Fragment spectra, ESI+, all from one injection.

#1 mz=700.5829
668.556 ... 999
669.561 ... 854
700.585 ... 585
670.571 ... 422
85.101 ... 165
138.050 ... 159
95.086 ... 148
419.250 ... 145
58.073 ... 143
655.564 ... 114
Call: Neutral losses: CH2O to 670.571, CH4O to 668.556. Ranked ion formulas (unconfirmed): C39H78N3O7+, score 0.61. If C39H78N3O7+: fragment formulas: 670.571 C38H76N3O6+, 668.556 C38H74N3O6+, 655.564 C38H75N2O6+, 95.086 C7H11+, 85.101 C6H13+. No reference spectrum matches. tR 12.9 min.

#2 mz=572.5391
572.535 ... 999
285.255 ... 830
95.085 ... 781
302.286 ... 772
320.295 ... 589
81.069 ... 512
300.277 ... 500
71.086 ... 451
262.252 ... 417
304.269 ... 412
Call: Fragments with one fitting formula: 95.085 C7H11+, 81.069 C6H9+, 71.086 C5H11+. No confident formula. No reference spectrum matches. tR 12.2 min.

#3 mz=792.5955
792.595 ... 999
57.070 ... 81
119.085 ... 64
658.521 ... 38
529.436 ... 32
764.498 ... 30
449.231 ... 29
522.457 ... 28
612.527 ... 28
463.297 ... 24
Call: Fragments with one fitting formula: 119.085 C9H11+, 57.070 C4H9+. No confident formula. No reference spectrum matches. tR 11.2 min.

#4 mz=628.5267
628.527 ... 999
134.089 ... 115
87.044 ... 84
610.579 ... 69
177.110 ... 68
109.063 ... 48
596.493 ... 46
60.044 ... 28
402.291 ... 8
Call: Fragments with one fitting formula: 87.044 C4H7O2+, 60.044 C2H6NO+. No confident formula. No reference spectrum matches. tR 11.6 min.

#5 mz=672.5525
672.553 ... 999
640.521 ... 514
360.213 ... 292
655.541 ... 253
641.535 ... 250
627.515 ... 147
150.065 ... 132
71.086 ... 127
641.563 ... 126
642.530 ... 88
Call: Reads as inorganic or metal-containing ion. tR 11.8 min.

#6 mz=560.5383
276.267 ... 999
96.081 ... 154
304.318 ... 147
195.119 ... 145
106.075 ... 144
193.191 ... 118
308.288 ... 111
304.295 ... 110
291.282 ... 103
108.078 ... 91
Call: Ranked ion formulas (unconfirmed): C37H70NO2+, score 0.51; C32H70N3O4+, score 0.23. If C37H70NO2+: assigned ions: 276.267 C19H34N+, 96.081 C6H10N+. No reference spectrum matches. tR 12.6 min.

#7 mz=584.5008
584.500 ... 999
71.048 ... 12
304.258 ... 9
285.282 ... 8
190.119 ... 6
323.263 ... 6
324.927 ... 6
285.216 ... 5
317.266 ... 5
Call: Composition C36H67NNaO3+; not identified further. Another ion of the same compound would help confirm this. tR 11.2 min.

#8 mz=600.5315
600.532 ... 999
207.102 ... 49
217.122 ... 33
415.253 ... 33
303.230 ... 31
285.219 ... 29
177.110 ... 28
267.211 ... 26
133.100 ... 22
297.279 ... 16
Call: No confident formula. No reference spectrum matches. tR 12.6 min.

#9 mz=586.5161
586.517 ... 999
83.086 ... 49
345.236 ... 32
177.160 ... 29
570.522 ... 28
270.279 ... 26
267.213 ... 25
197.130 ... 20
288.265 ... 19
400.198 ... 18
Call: Fragments with one fitting formula: 83.086 C6H11+. No confident formula. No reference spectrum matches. tR 12.1 min.

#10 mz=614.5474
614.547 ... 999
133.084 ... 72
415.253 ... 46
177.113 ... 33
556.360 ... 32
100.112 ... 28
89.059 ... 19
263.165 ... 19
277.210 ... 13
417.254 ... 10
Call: Composition C38H73NNaO3+; not identified further. Another ion of the same compound would help confirm this. tR 13.8 min.

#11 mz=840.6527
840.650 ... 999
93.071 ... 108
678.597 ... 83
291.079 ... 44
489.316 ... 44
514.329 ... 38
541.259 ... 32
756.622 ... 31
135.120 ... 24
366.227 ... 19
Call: Neutral losses: C6H10O5 to 678.597. Fragments with one fitting formula: 93.071 C7H9+. No confident formula. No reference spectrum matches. tR 13.0 min.

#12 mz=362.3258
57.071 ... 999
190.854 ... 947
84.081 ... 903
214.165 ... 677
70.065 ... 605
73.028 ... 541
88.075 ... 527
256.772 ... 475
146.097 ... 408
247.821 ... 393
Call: Fragments with one fitting formula: 146.097 C10H12N+, 88.075 C4H10NO+, 84.081 C5H10N+, 73.028 C3H5O2+, 70.065 C4H8N+, 57.071 C4H9+. No confident formula. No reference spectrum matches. tR 15.0 min.

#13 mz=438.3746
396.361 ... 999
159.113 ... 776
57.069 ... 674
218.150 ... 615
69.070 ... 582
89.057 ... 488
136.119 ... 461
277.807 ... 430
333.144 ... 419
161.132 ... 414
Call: Ion formula probably C30H48NO+. A better scan would help confirm this. Some main peaks are unassigned, so the spectrum may be mixed. tR 13.6 min.

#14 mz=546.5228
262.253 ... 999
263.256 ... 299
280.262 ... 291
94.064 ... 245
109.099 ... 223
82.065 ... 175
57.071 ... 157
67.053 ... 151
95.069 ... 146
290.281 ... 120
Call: A weak lead: Cer 36:2;O2, C36H69NO3, [M+H-H2O]+. tR 12.1 min.
Peak assignments: 280.262 C18H34NO+ | 262.253 C18H32N+ | 82.065 C5H8N+ | 57.071 C4H9+

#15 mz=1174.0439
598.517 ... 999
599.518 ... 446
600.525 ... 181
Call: Ion formula probably C74H138N2NaO6+. Another ion of the same compound would help confirm this. Some main peaks are unassigned, so the spectrum may be mixed. tR 11.8 min.

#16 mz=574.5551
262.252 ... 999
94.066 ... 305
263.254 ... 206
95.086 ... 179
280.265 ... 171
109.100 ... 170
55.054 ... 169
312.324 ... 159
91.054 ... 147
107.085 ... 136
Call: Ion formula probably C38H72NO2+. tR 13.8 min.
Peak assignments: 312.324 C20H42NO+ | 280.265 C18H34NO+ | 262.252 C18H32N+ | 107.085 C8H11+ | 95.086 C7H11+ | 91.054 C7H7+ | 55.054 C4H7+

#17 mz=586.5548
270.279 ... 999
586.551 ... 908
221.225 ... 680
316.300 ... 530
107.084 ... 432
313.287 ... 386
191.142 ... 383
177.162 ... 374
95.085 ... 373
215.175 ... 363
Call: Fragments with one fitting formula: 95.085 C7H11+. No confident formula. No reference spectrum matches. tR 12.8 min.

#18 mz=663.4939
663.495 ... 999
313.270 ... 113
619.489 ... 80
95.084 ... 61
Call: Ion formula probably C36H72O8P+. A better scan would help confirm this. tR 11.8 min.

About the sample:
Source: Tunicata
Instrument: 6545 Q-TOF LC/MS
Preparation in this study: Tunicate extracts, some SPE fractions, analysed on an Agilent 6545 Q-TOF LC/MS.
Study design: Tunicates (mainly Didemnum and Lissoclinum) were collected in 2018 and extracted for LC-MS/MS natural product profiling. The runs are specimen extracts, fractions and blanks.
Method: Agilent 6545 Q-TOF LC/MS
Material: tunicate
Data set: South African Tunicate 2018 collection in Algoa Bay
